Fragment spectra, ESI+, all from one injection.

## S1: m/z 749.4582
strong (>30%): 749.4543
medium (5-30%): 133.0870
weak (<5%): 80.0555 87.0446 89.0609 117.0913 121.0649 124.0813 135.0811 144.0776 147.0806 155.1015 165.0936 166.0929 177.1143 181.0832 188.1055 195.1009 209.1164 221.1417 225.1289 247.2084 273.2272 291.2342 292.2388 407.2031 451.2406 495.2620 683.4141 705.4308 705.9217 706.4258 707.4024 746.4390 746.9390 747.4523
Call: Best ion formula, uncertain: C34H69O17+. A better scan would help confirm this. Eluted at 406 s.

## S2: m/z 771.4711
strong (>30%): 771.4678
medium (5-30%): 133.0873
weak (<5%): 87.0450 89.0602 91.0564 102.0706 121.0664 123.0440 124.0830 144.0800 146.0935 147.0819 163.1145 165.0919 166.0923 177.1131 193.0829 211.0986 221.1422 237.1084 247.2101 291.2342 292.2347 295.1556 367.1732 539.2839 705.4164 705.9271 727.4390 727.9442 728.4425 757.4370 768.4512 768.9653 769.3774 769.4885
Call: Fragments with one fitting formula: 89.0602 C4H9O2+, 87.0450 C4H7O2+. Commonly read as 89.0602 (polyethylene glycol unit), though other structures fit. Formula: undetermined. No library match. Eluted at 407 s.

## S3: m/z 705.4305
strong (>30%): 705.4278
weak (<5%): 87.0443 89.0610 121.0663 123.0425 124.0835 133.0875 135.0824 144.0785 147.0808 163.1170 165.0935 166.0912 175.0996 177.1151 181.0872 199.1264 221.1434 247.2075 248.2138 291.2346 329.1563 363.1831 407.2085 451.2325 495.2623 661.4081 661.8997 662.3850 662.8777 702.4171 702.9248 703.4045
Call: Best ion formula, uncertain: C32H65O16+. A better scan would help confirm this. Eluted at 408 s.

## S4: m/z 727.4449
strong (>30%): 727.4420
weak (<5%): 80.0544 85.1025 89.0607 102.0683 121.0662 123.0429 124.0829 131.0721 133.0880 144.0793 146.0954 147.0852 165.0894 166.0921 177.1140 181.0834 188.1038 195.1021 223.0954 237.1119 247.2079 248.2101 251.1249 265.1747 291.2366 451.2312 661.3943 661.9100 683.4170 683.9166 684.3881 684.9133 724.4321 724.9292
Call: Fragments with one fitting formula: 89.0607 C4H9O2+, 85.1025 C6H13+. Commonly read as 89.0607 (polyethylene glycol unit), though other structures fit. Formula: undetermined. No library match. Eluted at 408 s.

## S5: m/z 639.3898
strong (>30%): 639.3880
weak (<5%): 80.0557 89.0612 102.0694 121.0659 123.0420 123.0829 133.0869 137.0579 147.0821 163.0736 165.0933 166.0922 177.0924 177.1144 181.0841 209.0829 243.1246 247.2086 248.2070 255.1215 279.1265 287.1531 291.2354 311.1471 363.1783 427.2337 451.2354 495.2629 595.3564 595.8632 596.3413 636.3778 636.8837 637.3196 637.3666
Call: Formula: undetermined. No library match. Eluted at 410 s.

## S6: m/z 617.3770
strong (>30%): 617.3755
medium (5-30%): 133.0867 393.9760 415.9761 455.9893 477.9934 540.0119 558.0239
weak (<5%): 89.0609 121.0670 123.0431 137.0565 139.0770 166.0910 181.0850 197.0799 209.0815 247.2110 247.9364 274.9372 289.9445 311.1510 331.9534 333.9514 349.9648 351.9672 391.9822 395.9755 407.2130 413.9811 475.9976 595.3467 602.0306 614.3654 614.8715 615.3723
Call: Fragments with one fitting formula: 133.0867 C6H13O3+, 89.0609 C4H9O2+. Commonly read as 133.0867 (polyethylene glycol unit), though other structures fit. Formula: undetermined. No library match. Eluted at 412 s.

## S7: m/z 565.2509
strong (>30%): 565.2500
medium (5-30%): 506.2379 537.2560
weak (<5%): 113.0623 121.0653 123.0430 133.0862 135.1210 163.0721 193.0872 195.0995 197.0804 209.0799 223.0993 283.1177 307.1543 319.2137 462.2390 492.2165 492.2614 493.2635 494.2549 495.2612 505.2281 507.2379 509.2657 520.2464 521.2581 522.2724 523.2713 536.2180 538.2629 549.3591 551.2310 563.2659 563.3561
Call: Mass differences fit CO to 537.2560, CO2 to 521.2581, C2H4O2 to 505.2281. Formula: undetermined. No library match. Eluted at 413 s.

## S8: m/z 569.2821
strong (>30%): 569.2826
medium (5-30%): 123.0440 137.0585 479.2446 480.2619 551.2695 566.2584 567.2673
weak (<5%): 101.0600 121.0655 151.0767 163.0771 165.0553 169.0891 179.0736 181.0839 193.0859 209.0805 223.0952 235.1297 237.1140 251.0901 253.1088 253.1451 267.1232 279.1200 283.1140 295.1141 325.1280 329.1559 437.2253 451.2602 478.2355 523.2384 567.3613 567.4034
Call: Mass differences fit H2O to 551.2695, C2H6O to 523.2384. Fragments with one fitting formula: 151.0767 C9H11O2+. Formula candidates: C29H42N2NaO8+ (96% of fragment height); C26H41N4O10+ (92% of fragment height). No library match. Eluted at 420 s.

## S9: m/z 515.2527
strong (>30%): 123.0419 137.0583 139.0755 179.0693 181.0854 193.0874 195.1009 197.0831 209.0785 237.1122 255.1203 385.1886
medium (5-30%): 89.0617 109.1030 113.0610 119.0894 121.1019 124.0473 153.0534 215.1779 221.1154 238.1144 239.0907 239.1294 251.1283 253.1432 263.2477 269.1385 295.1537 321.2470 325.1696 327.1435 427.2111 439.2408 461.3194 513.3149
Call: Fragments with one fitting formula: 121.1019 C9H13+, 113.0610 C6H9O2+. Formula: undetermined. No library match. Eluted at 422 s.

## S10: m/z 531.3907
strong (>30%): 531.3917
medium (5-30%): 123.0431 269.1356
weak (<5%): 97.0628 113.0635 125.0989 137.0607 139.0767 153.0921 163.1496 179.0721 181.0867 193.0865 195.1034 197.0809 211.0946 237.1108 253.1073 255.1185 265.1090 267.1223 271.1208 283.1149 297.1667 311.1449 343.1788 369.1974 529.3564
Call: Fragments with one fitting formula: 163.1496 C12H19+, 139.0767 C8H11O2+. Formula: undetermined. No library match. Eluted at 446 s.

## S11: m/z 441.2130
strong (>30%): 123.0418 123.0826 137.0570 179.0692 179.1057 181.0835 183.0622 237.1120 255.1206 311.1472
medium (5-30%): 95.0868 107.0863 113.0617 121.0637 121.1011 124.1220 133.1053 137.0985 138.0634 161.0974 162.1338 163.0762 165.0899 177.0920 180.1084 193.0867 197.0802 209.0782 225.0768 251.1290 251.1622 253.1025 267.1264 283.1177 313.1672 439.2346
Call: C20H34NaO9+; most likely C20H34O9 as [M+Na]+. No structure assigned. A better scan would help confirm this. Confidence 0.71. Eluted at 452 s.
Assigned peaks: 95.0868 = C7H11+ | 107.0863 = C8H11+ | 121.1011 = C9H13+ | 161.0974 = C11H13O+ | 163.0762 = C10H11O2+ | 177.0920 = C11H13O2+ | 183.0622 = C7H12NaO4+ | 193.0867 = C11H13O3+ | 225.0768 = C11H13O5+ | 251.1290 = C14H19O4+ | 251.1622 = C13H24NaO3+ | 313.1672 = C16H25O6+

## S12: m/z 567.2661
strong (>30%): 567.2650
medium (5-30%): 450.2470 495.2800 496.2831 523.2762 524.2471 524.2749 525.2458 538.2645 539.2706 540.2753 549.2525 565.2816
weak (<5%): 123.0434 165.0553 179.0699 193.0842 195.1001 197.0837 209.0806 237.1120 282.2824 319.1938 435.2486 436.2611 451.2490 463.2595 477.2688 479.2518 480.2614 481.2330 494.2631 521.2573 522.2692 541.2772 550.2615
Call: Mass differences fit H2O to 549.2525, CO to 539.2706, CO2 to 523.2762. Formula: undetermined. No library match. Eluted at 464 s.

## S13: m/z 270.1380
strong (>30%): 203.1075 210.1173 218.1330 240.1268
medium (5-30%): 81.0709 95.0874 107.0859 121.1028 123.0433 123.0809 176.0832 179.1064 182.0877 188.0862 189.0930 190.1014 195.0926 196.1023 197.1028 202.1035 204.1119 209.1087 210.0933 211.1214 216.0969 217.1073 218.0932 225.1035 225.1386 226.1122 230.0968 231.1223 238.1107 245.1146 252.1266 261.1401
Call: Mass differences fit H2O to 252.1266, CH2O to 240.1268, C2H4O2 to 210.1173. Fragments with one fitting formula: 107.0859 C8H11+, 81.0709 C6H9+. Formula: undetermined. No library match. Eluted at 467 s.

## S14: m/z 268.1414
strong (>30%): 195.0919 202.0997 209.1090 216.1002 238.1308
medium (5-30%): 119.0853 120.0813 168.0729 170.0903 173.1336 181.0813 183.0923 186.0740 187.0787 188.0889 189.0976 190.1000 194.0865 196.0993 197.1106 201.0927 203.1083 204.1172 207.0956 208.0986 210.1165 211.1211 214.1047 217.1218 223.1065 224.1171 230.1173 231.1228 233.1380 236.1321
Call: Mass differences fit CH2O to 238.1308. Fragments with one fitting formula: 173.1336 C13H17+, 120.0813 C8H10N+, 119.0853 C9H11+. Formula: undetermined. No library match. Eluted at 489 s.

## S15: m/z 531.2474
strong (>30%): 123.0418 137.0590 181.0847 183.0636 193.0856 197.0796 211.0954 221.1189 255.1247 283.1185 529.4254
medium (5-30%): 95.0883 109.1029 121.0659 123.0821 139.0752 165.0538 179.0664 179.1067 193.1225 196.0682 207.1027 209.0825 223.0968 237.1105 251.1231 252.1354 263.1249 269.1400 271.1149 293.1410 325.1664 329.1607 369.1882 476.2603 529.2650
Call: Best ion formula, uncertain: C25H39O12+. A better scan would help confirm this. Confidence 0.74. Eluted at 507 s.
Assigned peaks: 139.0752 = C8H11O2+ | 165.0538 = C9H9O3+ | 179.1067 = C11H15O2+ | 193.0856 = C11H13O3+ | 193.1225 = C12H17O2+ | 207.1027 = C12H15O3+ | 211.0954 = C11H15O4+ | 221.1189 = C13H17O3+ | 223.0968 = C12H15O4+ | 269.1400 = C14H21O5+ | 283.1185 = C14H19O6+ | 293.1410 = C16H21O5+ | 325.1664 = C17H25O6+ | 329.1607 = C16H25O7+ | 369.1882 = C19H29O7+

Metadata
Species: Ceratotherium simum simum
Acquired on: maXis
Preparation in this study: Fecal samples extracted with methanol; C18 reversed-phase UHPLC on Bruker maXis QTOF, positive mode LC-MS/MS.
Extract: methanol
Material: feces
Method: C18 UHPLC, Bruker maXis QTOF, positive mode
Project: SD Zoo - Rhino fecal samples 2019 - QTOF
Keywords: rhino, transition, fecal metabolome
